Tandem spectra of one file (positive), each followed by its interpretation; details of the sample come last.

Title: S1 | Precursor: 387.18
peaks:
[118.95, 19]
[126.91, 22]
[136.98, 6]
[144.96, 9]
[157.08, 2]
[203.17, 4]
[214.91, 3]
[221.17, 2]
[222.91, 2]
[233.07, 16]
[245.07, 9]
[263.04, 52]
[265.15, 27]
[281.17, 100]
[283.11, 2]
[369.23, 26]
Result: Best ion formula, uncertain: C22H27O6+. The call may need more than this one scan. RT = 763 s

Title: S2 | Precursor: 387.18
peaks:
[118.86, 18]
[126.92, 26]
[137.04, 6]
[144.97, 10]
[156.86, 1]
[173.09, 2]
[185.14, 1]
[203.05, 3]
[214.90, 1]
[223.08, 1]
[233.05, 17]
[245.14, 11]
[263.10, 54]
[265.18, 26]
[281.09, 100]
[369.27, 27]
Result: Best ion formula, uncertain: C22H27O6+. The call may need more than this one scan. RT = 769 s

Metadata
Species: Celastrus orbiculatus
Acquired on: Thermo LTQ
Data set: 20200424 Celastrace orbiculatus CBNU
